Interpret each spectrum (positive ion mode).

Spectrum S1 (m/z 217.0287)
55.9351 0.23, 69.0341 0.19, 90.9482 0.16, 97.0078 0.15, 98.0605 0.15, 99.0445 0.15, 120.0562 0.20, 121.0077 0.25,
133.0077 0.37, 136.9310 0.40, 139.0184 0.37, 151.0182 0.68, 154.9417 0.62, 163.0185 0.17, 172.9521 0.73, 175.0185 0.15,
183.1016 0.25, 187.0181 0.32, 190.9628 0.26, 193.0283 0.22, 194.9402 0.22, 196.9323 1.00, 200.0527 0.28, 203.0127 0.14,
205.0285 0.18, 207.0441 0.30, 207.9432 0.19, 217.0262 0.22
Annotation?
Losses from the precursor: CH2O to 187.0181, C2H2O to 175.0185. Fragments with one fitting formula: 99.0445 C5H7O2+, 98.0605 C5H8NO+. RT = 1.2 min

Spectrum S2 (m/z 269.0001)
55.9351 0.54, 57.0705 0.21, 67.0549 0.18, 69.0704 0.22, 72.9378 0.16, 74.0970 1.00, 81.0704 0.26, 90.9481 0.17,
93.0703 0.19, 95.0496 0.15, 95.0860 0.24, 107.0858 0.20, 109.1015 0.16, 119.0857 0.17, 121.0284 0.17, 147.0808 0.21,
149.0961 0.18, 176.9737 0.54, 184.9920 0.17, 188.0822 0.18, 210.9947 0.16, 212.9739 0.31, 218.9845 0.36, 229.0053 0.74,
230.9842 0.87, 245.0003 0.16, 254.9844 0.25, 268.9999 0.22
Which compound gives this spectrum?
Not annotated. RT = 1.3 min

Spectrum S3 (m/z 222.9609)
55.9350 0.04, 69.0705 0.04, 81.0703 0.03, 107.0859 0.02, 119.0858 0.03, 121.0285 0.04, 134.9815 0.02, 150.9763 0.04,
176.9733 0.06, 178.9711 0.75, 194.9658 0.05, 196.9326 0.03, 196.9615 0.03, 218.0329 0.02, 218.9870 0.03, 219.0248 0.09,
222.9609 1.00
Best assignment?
Likely inorganic or metal-containing ion. RT = 1.3 min

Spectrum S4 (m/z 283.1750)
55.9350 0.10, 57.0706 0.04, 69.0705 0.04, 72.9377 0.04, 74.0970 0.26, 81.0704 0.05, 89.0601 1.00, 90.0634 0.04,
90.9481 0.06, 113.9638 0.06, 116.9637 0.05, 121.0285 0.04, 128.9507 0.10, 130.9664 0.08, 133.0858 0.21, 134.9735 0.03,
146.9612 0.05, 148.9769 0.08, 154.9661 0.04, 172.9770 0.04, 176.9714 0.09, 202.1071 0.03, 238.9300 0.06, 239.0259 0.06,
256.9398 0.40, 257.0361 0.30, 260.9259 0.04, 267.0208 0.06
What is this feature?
[M+H]+ of C12H26O7; best candidate, uncertain: Hexaethylene glycol, OCCOCCOCCOCCOCCOCCO. RT = 1.3 min.
Ranked candidates for C12H26O7 [M+H]+: Hexaethylene glycol, OCCOCCOCCOCCOCCOCCO 56%; something else 44%
Fragment ions: 81.0704 C6H9+; 89.0601 C4H9O2+ (C8H18O5 lost)

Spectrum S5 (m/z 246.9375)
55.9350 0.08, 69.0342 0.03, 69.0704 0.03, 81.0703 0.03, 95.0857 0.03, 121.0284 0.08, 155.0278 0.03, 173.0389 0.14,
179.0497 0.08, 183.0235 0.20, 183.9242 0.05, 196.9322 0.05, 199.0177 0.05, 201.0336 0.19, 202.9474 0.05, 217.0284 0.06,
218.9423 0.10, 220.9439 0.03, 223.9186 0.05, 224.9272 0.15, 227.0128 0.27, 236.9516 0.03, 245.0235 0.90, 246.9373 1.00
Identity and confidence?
Tentative composition C9H5KO2PS+. Much of the strong signal is not assigned to this ion. RT = 1.3 min

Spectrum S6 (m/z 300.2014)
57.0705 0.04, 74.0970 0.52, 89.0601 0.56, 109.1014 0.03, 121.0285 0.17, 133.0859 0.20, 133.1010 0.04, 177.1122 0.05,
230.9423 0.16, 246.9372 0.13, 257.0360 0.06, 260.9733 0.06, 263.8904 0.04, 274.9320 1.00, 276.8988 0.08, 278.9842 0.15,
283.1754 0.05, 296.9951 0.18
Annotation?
Ion formula C12H30NO7+; adduct and structure open. Much of the strong signal is not assigned to this ion. RT = 1.3 min

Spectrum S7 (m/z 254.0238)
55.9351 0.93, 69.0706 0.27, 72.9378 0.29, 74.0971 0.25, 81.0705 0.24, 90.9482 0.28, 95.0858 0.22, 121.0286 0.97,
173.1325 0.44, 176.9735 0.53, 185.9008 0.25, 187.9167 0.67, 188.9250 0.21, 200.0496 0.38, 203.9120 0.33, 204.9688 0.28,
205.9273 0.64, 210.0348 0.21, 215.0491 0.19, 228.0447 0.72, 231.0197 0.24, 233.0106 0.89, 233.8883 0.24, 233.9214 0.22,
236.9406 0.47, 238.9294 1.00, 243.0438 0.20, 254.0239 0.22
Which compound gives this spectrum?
Probably not a sample metabolite as such: iron adduct ion, FeC11H13NONa+. RT = 1.3 min

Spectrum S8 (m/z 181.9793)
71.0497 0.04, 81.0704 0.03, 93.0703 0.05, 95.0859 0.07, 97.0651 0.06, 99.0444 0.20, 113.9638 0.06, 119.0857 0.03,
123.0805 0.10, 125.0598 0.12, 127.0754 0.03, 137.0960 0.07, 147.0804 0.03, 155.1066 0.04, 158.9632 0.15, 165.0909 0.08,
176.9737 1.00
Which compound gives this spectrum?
Likely inorganic or metal-containing ion. A better scan would help confirm this. RT = 1.3 min

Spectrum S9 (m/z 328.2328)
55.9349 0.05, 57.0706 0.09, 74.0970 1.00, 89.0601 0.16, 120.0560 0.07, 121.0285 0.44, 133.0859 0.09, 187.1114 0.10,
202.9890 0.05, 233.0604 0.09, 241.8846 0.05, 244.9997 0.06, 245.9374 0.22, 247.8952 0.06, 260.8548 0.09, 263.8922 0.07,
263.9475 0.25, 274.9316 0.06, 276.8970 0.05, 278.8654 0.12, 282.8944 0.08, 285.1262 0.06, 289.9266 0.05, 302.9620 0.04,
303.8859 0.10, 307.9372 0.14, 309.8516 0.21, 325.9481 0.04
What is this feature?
Ion formula C14H34NO7+; adduct and structure open. A better scan would help confirm this. RT = 1.3 min.
Fragment ions: 57.0706 C4H9+; 89.0601 C4H9O2+; 121.0285 C7H5O2+

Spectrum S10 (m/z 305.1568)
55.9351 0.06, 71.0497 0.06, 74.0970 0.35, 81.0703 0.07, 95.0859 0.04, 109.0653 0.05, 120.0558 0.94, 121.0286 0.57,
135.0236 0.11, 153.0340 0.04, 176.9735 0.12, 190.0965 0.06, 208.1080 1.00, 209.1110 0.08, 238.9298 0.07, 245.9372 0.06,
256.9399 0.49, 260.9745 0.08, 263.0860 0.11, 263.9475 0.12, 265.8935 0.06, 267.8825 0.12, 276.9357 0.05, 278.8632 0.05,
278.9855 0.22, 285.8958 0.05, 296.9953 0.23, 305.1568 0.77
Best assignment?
[M+Na]+ of C12H26O7; best candidate, uncertain: Hexaethylene glycol, OCCOCCOCCOCCOCCOCCO. Another ion of the same compound would help confirm this. RT = 1.3 min.
Fragment ions: 71.0497 C4H7O+; 81.0703 C6H9+; 95.0859 C7H11+; 109.0653 C7H9O+ (C5H17NaO6 lost); 121.0286 C7H5O2+ (C5H21NaO5 lost); 305.1568 C12H26NaO7+ (precursor)

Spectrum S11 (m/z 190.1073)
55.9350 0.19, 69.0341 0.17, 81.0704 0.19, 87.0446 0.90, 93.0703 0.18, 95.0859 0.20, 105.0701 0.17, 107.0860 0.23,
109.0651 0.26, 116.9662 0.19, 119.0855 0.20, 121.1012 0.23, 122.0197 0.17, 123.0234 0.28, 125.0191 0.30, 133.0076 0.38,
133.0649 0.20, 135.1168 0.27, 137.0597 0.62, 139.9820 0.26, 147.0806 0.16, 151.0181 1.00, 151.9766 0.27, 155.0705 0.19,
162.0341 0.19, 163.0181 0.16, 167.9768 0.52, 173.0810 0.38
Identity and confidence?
Tentative composition C8H16NO4+. Much of the strong signal is not assigned to this ion. RT = 1.3 min

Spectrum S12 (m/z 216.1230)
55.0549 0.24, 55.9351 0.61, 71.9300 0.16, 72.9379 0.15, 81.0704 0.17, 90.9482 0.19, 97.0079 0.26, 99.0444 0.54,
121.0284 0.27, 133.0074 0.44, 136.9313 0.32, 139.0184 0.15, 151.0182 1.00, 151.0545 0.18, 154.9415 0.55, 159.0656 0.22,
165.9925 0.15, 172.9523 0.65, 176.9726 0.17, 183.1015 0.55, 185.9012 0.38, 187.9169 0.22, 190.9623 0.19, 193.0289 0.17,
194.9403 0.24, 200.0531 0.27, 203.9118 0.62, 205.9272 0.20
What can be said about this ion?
Ion formula C10H18NO4+; adduct and structure open. A better scan would help confirm this. Much of the strong signal is not assigned to this ion. RT = 1.3 min

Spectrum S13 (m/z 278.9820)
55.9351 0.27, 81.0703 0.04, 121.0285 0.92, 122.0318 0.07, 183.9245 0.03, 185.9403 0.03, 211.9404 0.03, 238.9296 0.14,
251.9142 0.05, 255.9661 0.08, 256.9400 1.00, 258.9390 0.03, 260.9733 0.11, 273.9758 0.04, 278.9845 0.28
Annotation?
Likely inorganic or metal-containing ion. RT = 1.3 min

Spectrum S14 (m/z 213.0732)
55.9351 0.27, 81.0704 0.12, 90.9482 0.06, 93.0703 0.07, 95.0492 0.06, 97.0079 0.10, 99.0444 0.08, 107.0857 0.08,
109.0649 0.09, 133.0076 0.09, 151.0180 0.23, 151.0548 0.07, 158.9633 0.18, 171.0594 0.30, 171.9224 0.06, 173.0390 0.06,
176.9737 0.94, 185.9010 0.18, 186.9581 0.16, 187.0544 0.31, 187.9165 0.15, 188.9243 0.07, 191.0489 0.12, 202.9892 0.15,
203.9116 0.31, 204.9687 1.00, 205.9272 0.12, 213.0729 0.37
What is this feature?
Tentative composition C8H14NaO5+. This spectrum alone may not be enough to confirm it. Much of the strong signal is not assigned to this ion. RT = 1.4 min

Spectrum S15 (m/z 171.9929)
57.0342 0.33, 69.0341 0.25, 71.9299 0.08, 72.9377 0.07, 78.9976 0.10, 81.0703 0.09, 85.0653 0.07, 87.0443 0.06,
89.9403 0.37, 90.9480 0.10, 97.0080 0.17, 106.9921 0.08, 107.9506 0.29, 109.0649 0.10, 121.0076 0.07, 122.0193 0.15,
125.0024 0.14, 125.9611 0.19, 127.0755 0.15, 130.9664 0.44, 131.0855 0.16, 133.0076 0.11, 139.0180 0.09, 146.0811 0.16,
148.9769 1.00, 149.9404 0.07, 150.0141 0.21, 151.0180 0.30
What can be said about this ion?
Probably not a sample metabolite as such: iron adduct ion, FeC4H8N2O2+. RT = 1.4 min

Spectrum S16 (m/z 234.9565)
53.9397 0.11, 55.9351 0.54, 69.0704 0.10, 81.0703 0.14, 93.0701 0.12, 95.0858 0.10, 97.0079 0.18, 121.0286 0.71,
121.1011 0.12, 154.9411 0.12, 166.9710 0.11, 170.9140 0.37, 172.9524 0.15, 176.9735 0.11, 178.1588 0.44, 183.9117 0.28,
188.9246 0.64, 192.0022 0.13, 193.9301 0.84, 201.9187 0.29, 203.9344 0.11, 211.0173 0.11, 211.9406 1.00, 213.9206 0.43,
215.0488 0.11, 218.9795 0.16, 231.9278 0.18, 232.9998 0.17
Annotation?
Probably not a sample metabolite as such: iron adduct ion, FeC5H8N2O3Cl+. RT = 1.4 min

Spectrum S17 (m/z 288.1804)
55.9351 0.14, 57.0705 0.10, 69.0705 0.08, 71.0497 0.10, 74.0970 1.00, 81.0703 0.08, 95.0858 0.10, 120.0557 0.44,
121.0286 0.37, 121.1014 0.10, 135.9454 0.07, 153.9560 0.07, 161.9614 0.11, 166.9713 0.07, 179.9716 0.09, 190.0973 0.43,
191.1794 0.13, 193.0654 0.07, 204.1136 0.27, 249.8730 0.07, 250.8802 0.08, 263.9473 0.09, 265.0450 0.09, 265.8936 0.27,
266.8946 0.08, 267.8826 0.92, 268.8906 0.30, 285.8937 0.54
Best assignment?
Ion formula C14H26NO5+; adduct and structure open. A better scan would help confirm this. RT = 1.4 min

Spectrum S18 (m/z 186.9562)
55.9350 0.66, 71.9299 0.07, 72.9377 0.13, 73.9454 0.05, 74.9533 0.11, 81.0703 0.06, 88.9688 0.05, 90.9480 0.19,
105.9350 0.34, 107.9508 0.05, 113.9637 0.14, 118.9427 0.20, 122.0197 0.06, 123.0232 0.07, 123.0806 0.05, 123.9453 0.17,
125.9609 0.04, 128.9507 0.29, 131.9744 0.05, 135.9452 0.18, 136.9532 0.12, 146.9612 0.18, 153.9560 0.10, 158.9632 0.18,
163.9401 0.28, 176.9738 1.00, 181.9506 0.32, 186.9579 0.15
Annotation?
Likely inorganic or metal-containing ion. RT = 1.4 min

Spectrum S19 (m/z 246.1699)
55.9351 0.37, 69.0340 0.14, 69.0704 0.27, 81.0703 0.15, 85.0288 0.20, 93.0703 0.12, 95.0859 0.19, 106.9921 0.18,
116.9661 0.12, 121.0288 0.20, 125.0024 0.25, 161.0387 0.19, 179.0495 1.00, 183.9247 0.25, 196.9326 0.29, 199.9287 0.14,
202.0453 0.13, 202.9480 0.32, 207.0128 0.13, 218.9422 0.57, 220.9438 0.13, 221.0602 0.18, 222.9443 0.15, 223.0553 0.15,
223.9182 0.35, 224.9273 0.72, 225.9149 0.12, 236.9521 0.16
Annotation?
Ion C12H24NO4+, likely [M+NH4]+ of C12H20O4; structure open. Much of the strong signal is not assigned to this ion. RT = 1.4 min

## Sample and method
Source given for the study: environmental samples
Instrument: Q Exactive HF
Study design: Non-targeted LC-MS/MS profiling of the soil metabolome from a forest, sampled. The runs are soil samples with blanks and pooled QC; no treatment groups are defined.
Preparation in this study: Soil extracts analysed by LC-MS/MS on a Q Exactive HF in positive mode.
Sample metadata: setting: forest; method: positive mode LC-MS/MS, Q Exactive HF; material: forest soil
Study: Tuebingen Forest Soil Meta-Metabolome
Tags: Soil, Meta-Metabolome
